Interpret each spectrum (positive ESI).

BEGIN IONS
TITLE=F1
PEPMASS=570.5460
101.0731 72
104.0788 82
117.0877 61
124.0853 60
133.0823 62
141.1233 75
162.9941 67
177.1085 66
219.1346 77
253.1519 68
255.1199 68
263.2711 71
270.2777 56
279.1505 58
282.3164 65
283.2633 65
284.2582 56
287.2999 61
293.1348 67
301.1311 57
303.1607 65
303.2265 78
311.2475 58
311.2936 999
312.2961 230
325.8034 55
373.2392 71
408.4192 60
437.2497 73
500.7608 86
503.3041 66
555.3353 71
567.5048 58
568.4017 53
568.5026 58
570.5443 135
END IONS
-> Ranked ion formulas (unconfirmed): C35H72NO4+ 0.10. Retention time: 11.5 min.

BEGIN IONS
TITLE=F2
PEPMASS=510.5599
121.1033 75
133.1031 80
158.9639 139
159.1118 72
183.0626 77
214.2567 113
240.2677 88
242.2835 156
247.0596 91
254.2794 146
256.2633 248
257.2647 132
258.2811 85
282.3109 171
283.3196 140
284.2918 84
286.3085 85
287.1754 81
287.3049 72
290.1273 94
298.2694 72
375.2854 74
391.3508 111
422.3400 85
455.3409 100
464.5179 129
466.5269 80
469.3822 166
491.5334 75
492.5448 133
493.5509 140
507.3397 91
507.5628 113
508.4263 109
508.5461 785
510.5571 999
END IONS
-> Best ion formula, uncertain: C34H72NO+. A better scan would help confirm this. Retention time: 11.5 min.

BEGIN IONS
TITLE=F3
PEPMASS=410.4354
98.1075 108
100.1121 82 C6H14N+
121.0790 77
121.0987 96
125.0816 94
139.1162 107
140.1356 76
152.1216 91
158.1524 999 C9H20NO+
159.1584 119
160.1540 113
172.1637 131
173.1756 80
180.0812 76
184.1237 82
186.1795 94
187.1001 79
193.0802 80
195.1380 94
205.0579 97
214.2130 70
217.0767 178
241.0720 74
270.2811 91
273.0563 73
280.3475 99
298.1697 76
298.3105 77 C19H40NO+
301.1357 85
318.3190 82
325.1902 79
352.3818 79
369.1184 85
370.2803 71
392.9134 136
410.4362 919 C27H56NO+ (precursor)
END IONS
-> Best ion formula, uncertain: C27H56NO+. A better scan would help confirm this. Estimated probability 0.78. Retention time: 11.7 min.

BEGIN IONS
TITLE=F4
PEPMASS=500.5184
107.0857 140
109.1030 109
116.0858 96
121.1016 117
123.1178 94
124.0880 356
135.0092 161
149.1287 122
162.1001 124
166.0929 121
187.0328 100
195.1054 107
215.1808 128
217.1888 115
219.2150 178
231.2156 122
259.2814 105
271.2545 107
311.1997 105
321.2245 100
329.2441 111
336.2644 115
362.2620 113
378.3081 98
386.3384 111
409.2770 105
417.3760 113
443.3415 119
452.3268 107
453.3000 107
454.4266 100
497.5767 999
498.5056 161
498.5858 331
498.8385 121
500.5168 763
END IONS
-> Small ions: 121.1016 C9H13+, 107.0857 C8H11+. Retention time: 12.1 min.

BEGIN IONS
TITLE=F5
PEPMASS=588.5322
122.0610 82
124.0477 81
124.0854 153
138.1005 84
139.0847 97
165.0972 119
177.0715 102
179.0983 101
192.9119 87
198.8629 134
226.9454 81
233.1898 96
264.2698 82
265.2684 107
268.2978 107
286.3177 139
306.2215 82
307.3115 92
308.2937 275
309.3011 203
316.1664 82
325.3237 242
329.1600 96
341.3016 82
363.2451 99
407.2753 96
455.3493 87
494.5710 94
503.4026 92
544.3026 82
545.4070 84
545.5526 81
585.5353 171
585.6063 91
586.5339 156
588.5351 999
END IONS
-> Best ion formula, uncertain: C36H71NNaO3+. Another ion of the same compound would help confirm this. Retention time: 12.2 min.

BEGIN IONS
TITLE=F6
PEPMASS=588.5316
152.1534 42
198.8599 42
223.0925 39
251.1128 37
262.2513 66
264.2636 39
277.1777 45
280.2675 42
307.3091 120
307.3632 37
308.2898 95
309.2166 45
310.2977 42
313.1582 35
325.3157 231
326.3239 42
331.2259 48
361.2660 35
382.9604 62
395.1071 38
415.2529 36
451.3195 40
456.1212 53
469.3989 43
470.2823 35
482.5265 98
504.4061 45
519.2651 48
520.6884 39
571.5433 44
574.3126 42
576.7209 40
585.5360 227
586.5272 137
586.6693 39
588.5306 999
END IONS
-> Best ion formula, uncertain: C36H71NNaO3+. Another ion of the same compound would help confirm this. Retention time: 12.4 min.

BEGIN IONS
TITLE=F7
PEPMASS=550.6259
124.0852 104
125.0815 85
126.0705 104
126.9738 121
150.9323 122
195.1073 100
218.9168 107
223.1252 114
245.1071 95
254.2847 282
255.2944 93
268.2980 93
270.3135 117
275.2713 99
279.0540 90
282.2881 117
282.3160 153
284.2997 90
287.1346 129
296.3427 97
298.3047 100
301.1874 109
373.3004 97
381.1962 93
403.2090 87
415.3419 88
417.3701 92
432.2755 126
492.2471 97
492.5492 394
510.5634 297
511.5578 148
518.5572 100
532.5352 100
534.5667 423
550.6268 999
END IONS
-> Best ion formula, uncertain: C38H80N+. Some main peaks are unassigned, so the spectrum may be mixed. Retention time: 12.7 min.

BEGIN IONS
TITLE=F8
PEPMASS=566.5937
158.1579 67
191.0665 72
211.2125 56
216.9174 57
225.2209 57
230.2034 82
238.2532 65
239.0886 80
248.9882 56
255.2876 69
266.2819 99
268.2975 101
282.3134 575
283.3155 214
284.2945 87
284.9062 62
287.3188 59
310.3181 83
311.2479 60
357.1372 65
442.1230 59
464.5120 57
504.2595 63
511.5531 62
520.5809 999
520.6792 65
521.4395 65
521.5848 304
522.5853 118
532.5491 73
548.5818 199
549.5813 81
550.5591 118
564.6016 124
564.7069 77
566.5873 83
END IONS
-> Ranked ion formulas (unconfirmed): C36H76N3O+ 0.11. Precursor loses H2O to 548.5818. Retention time: 13.0 min.

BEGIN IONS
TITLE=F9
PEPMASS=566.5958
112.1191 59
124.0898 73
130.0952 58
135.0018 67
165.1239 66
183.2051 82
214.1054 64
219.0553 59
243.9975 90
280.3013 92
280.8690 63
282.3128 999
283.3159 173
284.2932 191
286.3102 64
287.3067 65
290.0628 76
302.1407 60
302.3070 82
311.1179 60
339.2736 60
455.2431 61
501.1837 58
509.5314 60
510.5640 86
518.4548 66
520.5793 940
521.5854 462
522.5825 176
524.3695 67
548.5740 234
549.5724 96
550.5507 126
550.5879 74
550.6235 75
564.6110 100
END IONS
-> Ranked ion formulas (unconfirmed): C36H76N3O+ 0.14. Retention time: 13.1 min.

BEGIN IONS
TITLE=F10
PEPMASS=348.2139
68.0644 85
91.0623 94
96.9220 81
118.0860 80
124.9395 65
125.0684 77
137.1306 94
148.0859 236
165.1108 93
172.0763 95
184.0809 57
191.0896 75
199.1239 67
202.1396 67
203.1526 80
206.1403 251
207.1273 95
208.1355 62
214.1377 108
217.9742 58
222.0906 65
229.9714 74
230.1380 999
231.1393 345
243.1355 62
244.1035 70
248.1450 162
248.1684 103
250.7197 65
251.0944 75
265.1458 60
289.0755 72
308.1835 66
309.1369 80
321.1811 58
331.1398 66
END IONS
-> Small ions: 148.0859 C8H10N3+, 118.0860 C5H12NO2+. Retention time: 13.2 min.

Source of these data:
Species: Homo sapiens
Mass spectrometer: maXis
Treatment: uncultured sputum
Material: cystic fibrosis sputum
Clinical group: cystic fibrosis
Data set: WinCF pH Experiment Dec 2015
Tags: Cystic Fibrosis
